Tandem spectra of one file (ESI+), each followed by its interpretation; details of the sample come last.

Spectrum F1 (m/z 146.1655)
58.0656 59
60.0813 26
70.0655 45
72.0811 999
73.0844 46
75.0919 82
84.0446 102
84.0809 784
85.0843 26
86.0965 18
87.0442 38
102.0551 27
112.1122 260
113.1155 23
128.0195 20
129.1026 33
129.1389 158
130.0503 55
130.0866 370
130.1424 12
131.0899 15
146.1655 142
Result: [M+H]+ of C7H19N3, probably spermidine, NCCCCNCCCN. Some main peaks are unassigned, so the spectrum may be mixed. Retention 0.2 min.

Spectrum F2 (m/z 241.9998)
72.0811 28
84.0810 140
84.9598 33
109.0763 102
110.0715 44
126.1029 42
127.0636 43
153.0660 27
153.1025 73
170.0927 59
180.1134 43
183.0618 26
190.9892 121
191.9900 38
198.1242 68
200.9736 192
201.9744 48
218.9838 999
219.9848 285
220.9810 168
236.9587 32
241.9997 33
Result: Reads as inorganic or metal-containing ion. A better scan would help confirm this. (p = 0.78). Retention 0.2 min.

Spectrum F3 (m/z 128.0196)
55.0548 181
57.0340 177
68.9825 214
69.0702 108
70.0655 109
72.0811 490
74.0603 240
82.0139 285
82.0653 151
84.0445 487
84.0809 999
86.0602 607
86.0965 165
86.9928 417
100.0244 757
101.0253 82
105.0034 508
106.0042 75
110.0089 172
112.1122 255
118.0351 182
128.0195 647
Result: Reads as magnesium adduct ion (MgC3H6NO3+). (p = 0.86). Retention 0.2 min.

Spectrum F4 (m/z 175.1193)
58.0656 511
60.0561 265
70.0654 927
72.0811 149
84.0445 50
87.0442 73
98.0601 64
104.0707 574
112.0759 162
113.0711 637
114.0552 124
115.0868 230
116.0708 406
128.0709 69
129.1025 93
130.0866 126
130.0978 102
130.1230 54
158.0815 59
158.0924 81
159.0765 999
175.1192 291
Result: [M+H]+ of C6H14N4O2, probably Arginine, NC(N)=NCCCC(N)C(=O)O. (p = 0.87). Retention 0.2 min.
Ranked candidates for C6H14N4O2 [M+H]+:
  Arginine, NC(N)=NCCCC(N)C(=O)O, p=0.87
  something else, p=0.13
Peak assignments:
  m/z 175.1192 C6H15N4O2+ (precursor)
  m/z 158.0924 C6H12N3O2+ loss of NH3
  m/z 130.0978 C5H12N3O+ loss of CH3NO
  m/z 116.0708 C5H10NO2+ loss of CH5N3
  m/z 115.0868 C5H11N2O+ loss of CH4N2O
  m/z 114.0552 C5H8NO2+ loss of CH7N3
  m/z 113.0711 C5H9N2O+ loss of CH6N2O
  m/z 104.0707 C4H10NO2+ loss of C2H5N3
  m/z 98.0601 C5H8NO+ loss of CH7N3O
  m/z 87.0442 C4H7O2+ loss of C2H8N4
  m/z 84.0445 C4H6NO+ loss of C2H9N3O
  m/z 72.0811 C4H10N+
  m/z 70.0654 C4H8N+
  m/z 58.0656 C3H8N+

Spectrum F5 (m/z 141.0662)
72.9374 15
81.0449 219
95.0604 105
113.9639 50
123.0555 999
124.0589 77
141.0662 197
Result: Tentatively imidazole propionate, O=C(O)CCc1c[nH]cn1 (C6H8N2O2, [M+H]+). (p = 0.53). Retention 0.3 min.
Ranked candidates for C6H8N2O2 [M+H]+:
  imidazole propionate, O=C(O)CCc1c[nH]cn1, p=0.53
  2-(1,2-dihydropyrazin-2-yl)acetic acid, O=C(O)CC1C=NC=CN1, p=0.05
  something else, p=0.42
Peak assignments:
  m/z 141.0662 C6H9N2O2+ (precursor)
  m/z 123.0555 C6H7N2O+ loss of H2O
  m/z 95.0604 C5H7N2+ loss of CH2O2
  m/z 81.0449 C4H5N2+ loss of C2H4O2

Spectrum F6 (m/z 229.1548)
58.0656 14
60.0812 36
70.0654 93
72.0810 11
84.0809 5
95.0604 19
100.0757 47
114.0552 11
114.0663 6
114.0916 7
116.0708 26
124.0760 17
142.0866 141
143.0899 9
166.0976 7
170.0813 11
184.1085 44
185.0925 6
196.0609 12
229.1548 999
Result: Tentatively Tmap, CC(C(=O)N1CCCC1C(=O)[O-])[N+](C)(C)C (C11H21N2O3, [M]+). (p = 0.68). Retention 0.3 min.
Ranked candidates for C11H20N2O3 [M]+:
  Tmap, CC(C(=O)N1CCCC1C(=O)[O-])[N+](C)(C)C, p=0.68
  something else, p=0.32
Peak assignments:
  m/z 229.1548 C11H21N2O3+ (precursor)
  m/z 185.0925 C8H13N2O3+ loss of C3H8
  m/z 170.0813 C8H12NO3+ loss of C3H9N
  m/z 142.0866 C7H12NO2+ loss of C4H9NO
  m/z 124.0760 C7H10NO+
  m/z 116.0708 C5H10NO2+
  m/z 114.0916 C6H12NO+
  m/z 114.0552 C5H8NO2+
  m/z 100.0757 C5H10NO+
  m/z 95.0604 C5H7N2+
  m/z 72.0810 C4H10N+
  m/z 70.0654 C4H8N+
  m/z 60.0812 C3H10N+
  m/z 58.0656 C3H8N+

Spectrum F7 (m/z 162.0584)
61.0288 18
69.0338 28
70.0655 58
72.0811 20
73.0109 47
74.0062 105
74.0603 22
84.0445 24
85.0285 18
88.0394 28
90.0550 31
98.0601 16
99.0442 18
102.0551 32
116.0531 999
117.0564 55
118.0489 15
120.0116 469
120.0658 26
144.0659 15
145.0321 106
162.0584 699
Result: Tentatively S-allyl-L-cysteine, C=CCSCC(N)C(=O)O (C6H11NO2S, [M+H]+). Class: Carboxylic acids and derivatives. (p = 0.58). Retention 0.3 min.
Ranked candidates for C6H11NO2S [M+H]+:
  S-allyl-L-cysteine, C=CCSCC(N)C(=O)O, p=0.58
  6-methylthiomorpholine-3-carboxylic acid, CC1CNC(C(=O)O)CS1, p=0.05
  5-methylthiomorpholine-3-carboxylic acid, CC1CSCC(C(=O)O)N1, p=0.03
  something else, p=0.34
Peak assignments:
  m/z 162.0584 C6H12NO2S+ (precursor)
  m/z 145.0321 C6H9O2S+ loss of NH3
  m/z 120.0116 C3H6NO2S+ loss of C3H6
  m/z 116.0531 C5H10NS+ loss of CH2O2
  m/z 74.0062 C2H4NS+ loss of C4H8O2
  m/z 73.0109 C3H5S+ loss of C3H7NO2
  m/z 70.0655 C4H8N+ loss of C2H4O2S

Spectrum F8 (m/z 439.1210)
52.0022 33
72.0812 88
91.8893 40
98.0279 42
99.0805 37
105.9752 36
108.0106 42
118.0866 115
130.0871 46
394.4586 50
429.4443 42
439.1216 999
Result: Best ion formula, uncertain: C15H28KO12+. This ion alone may not settle the call. Retention 0.3 min.

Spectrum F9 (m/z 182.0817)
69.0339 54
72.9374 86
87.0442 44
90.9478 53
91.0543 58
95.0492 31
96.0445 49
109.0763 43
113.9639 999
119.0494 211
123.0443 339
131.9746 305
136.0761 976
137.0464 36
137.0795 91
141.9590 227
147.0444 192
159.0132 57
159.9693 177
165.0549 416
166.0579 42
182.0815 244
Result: Composition C9H12NO3+; not identified further. (p = 1.00). Retention 0.3 min.
Peak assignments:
  m/z 182.0815 C9H12NO3+ (precursor)
  m/z 165.0549 C9H9O3+ loss of NH3
  m/z 147.0444 C9H7O2+ loss of H2O + NH3
  m/z 136.0761 C8H10NO+ loss of CH2O2
  m/z 123.0443 C7H7O2+ loss of C2H5NO
  m/z 119.0494 C8H7O+ loss of CH5NO2
  m/z 96.0445 C5H6NO+ loss of C4H6O2
  m/z 91.0543 C7H7+ loss of C2H5NO3
  m/z 87.0442 C4H7O2+ loss of C5H5NO
  m/z 69.0339 C4H5O+

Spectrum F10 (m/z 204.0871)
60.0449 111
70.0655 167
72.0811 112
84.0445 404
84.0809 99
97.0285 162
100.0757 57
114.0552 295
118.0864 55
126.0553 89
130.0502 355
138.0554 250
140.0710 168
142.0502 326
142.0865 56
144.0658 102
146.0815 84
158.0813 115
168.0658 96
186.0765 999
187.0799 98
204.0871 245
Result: Ion C8H14NO5+, likely [M+H]+ of C8H13NO5; structure open. (p = 0.84). Retention 0.3 min.
Peak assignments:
  m/z 204.0871 C8H14NO5+ (precursor)
  m/z 186.0765 C8H12NO4+ loss of H2O
  m/z 168.0658 C8H10NO3+ loss of 2 H2O
  m/z 158.0813 C7H12NO3+ loss of CH2O2
  m/z 146.0815 C6H12NO3+ loss of C2H2O2
  m/z 144.0658 C6H10NO3+ loss of C2H4O2
  m/z 142.0865 C7H12NO2+ loss of CH2O3
  m/z 142.0502 C6H8NO3+ loss of C2H6O2
  m/z 140.0710 C7H10NO2+ loss of CH2O2 + H2O
  m/z 138.0554 C7H8NO2+ loss of CH6O3
  m/z 130.0502 C5H8NO3+ loss of C3H6O2
  m/z 126.0553 C6H8NO2+ loss of C2H6O3
  m/z 118.0864 C5H12NO2+ loss of C3H2O3
  m/z 114.0552 C5H8NO2+ loss of C3H6O3
  m/z 100.0757 C5H10NO+
  m/z 97.0285 C5H5O2+
  m/z 84.0809 C5H10N+
  m/z 84.0445 C4H6NO+
  m/z 72.0811 C4H10N+
  m/z 70.0655 C4H8N+
  m/z 60.0449 C2H6NO+

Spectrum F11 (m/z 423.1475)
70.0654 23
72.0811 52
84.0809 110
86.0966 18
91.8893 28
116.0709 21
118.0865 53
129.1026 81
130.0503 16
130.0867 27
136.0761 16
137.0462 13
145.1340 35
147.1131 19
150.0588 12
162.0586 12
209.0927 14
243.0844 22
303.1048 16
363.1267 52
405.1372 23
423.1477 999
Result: Losses from the precursor: H2O to 405.1372, C2H4O2 to 363.1267, C6H12O6 to 243.0844. Fragments with one fitting formula: 147.1131 C6H15N2O2+, 145.1340 C7H17N2O+, 137.0462 C5H5N4O+, 136.0761 C8H10NO+, 130.0867 C6H12NO2+, 130.0503 C5H8NO3+, 129.1026 C6H13N2O+, 118.0865 C5H12NO2+, 116.0709 C5H10NO2+, 86.0966 C5H12N+, 84.0809 C5H10N+, 72.0811 C4H10N+, 70.0654 C4H8N+. Candidate ion formulas, none certain: C13H23N6O10+ 0.40. Retention 0.3 min.

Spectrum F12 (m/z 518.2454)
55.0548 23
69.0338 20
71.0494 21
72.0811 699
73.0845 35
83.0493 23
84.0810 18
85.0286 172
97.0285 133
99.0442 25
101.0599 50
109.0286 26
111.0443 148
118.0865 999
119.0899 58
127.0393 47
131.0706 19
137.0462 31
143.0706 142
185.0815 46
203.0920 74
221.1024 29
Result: Best ion formula, uncertain: C20H40NO14+. This ion alone may not settle the call. (p = 0.61). Retention 0.3 min.
Peak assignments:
  m/z 203.0920 C9H15O5+
  m/z 185.0815 C9H13O4+
  m/z 143.0706 C7H11O3+
  m/z 127.0393 C6H7O3+
  m/z 118.0865 C5H12NO2+
  m/z 111.0443 C6H7O2+
  m/z 101.0599 C5H9O2+
  m/z 97.0285 C5H5O2+
  m/z 85.0286 C4H5O2+
  m/z 72.0811 C4H10N+

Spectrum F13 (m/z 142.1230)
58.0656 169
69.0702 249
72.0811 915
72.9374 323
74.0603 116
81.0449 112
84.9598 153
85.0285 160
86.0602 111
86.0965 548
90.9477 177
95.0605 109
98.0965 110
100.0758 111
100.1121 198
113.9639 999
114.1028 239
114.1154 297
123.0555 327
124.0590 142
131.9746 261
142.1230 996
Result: Best ion formula, uncertain: C8H16NO+. Retention 0.3 min.

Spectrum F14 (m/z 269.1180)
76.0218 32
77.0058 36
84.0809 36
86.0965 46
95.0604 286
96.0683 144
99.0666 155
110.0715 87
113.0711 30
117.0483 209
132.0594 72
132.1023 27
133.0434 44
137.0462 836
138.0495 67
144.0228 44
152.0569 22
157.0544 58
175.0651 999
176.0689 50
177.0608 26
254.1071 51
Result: Tentatively CN=C(NC#N)NCCS(=O)Cc1nc[nH]c1C (C10H16N6OS, [M+H]+). (p = 0.66). Retention 0.3 min.
Ranked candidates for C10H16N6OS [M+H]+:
  CN=C(NC#N)NCCS(=O)Cc1nc[nH]c1C, p=0.66
  something else, p=0.34
Peak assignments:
  m/z 175.0651 C5H11N4OS+ loss of C5H6N2
  m/z 157.0544 C5H9N4S+
  m/z 144.0228 C4H6N3OS+
  m/z 137.0462 C5H5N4O+
  m/z 133.0434 C4H9N2OS+
  m/z 132.0594 C4H10N3S+
  m/z 117.0483 C4H9N2S+
  m/z 110.0715 C5H8N3+
  m/z 95.0604 C5H7N2+
  m/z 86.0965 C5H12N+

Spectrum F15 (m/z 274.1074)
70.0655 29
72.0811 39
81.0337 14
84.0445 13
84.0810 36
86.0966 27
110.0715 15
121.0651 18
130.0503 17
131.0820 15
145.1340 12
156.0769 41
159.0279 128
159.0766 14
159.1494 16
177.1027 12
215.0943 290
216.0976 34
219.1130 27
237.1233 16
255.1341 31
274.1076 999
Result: Fragments with one fitting formula: 156.0769 C6H10N3O2+, 131.0820 C5H11N2O2+, 130.0503 C5H8NO3+, 121.0651 C8H9O+, 110.0715 C5H8N3+, 86.0966 C5H12N+, 84.0810 C5H10N+, 72.0811 C4H10N+, 70.0655 C4H8N+. Retention 0.4 min.

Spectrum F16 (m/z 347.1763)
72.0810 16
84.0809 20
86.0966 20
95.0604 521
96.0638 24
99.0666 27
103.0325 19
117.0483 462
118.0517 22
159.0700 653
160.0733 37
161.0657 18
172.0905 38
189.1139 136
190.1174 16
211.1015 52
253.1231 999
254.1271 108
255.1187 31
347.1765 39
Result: Ion C15H23N8S+, likely [M+H]+ of C15H22N8S; structure open. (p = 0.77). Retention 0.4 min.
Ranked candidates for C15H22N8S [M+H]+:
  CN=C(NC#N)NCCSCc1c(C)ncn1Cc1nc[nH]c1C, p=0.29
  Cc1[nH]cnc1CSCCNC(=NCCCc1cnc[nH]1)NC#N, p=0.13
  Cc1[nH]cnc1CCNC(=NCCSCc1nc[nH]c1C)NC#N, p=0.06
  Cc1[nH]cnc1CSCCCN(CCc1cnc[nH]1)C(N)=NC#N, p=0.04
  Cc1[nH]cnc1CSCCCN=C(NC#N)NCCc1cnc[nH]1, p=0.03
  something else, p=0.45
Peak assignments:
  m/z 347.1765 C15H23N8S+ (precursor)
  m/z 253.1231 C10H17N6S+ loss of C5H6N2
  m/z 211.1015 C9H15N4S+
  m/z 189.1139 C10H13N4+
  m/z 159.0700 C5H11N4S+
  m/z 117.0483 C4H9N2S+
  m/z 95.0604 C5H7N2+

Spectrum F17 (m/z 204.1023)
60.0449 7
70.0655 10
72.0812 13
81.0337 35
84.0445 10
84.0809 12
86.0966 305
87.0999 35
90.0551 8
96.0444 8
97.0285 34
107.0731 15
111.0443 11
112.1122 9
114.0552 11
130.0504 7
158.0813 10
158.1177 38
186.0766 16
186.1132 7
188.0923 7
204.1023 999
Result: Best ion formula, uncertain: C12H14NO2+. Retention 0.4 min.

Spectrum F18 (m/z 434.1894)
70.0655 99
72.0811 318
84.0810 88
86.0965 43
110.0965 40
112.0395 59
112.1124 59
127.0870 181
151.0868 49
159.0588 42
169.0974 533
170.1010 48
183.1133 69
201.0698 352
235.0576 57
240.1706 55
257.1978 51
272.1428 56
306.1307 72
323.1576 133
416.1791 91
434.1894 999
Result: Ion C17H32N5O4S2+, likely [M+H]+ of C17H31N5O4S2; structure open. (p = 0.86). Retention 0.4 min.
Peak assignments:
  m/z 434.1894 C17H32N5O4S2+ (precursor)
  m/z 416.1791 C17H30N5O3S2+ loss of H2O
  m/z 323.1576 C12H27N4O2S2+
  m/z 306.1307 C12H24N3O2S2+
  m/z 272.1428 C12H22N3O2S+
  m/z 257.1978 C12H25N4O2+
  m/z 240.1706 C12H22N3O2+
  m/z 183.1133 C9H15N2O2+
  m/z 169.0974 C8H13N2O2+
  m/z 159.0588 C6H11N2OS+
  m/z 151.0868 C8H11N2O+
  m/z 127.0870 C6H11N2O+
  m/z 112.1124 C7H14N+
  m/z 112.0395 C5H6NO2+
  m/z 110.0965 C7H12N+
  m/z 86.0965 C5H12N+
  m/z 84.0810 C5H10N+
  m/z 72.0811 C4H10N+
  m/z 70.0655 C4H8N+

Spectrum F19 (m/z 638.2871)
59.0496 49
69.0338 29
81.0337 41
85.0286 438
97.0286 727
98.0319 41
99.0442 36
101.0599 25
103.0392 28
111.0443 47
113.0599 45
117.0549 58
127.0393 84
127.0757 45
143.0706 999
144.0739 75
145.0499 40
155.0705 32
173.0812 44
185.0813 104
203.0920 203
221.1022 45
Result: Ion C24H48NO18+, likely [M+NH4]+ of C24H44O18; structure open. (p = 0.89). Retention 0.4 min.
Peak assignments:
  m/z 221.1022 C9H17O6+
  m/z 203.0920 C9H15O5+
  m/z 185.0813 C9H13O4+
  m/z 173.0812 C8H13O4+
  m/z 145.0499 C6H9O4+
  m/z 143.0706 C7H11O3+
  m/z 127.0757 C7H11O2+
  m/z 127.0393 C6H7O3+
  m/z 117.0549 C5H9O3+
  m/z 113.0599 C6H9O2+
  m/z 111.0443 C6H7O2+
  m/z 97.0286 C5H5O2+
  m/z 85.0286 C4H5O2+
  m/z 81.0337 C5H5O+
  m/z 59.0496 C3H7O+

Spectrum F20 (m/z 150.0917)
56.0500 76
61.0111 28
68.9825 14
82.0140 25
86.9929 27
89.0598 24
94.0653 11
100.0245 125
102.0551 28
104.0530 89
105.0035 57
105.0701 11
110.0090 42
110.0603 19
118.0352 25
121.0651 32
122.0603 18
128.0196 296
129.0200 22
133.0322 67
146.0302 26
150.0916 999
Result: Best ion formula, uncertain: C9H12NO+. This ion alone may not settle the call. Retention 0.4 min.

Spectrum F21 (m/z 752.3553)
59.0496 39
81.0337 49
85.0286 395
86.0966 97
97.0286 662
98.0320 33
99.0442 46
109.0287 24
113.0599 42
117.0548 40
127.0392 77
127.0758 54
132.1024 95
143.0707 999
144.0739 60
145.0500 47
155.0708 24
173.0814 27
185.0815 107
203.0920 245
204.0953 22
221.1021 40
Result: Candidate ion formulas, none certain: C30H58NO20+ 0.59. If C30H58NO20+: fragments: 203.0920 C9H15O5+, 185.0815 C9H13O4+, 145.0500 C6H9O4+, 143.0707 C7H11O3+, 127.0758 C7H11O2+, 127.0392 C6H7O3+, 117.0548 C5H9O3+, 113.0599 C6H9O2+, 99.0442 C5H7O2+, 97.0286 C5H5O2+, 85.0286 C4H5O2+, 81.0337 C5H5O+. Retention 0.4 min.

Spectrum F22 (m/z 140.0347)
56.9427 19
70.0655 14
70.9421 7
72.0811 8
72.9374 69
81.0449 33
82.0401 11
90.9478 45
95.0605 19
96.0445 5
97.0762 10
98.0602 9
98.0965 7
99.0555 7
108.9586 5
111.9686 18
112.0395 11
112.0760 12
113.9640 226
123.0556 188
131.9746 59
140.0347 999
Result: Best ion formula, uncertain: C6H6NO3+. Retention 0.4 min.

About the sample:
Organism or sample type: Homo sapiens
Mass spectrometer: Q Exactive
Preparation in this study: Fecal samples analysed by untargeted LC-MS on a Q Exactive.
Material: feces
Clinical group: inflammatory bowel disease
Dataset: IBD Stool Samples Metabolomics
Repository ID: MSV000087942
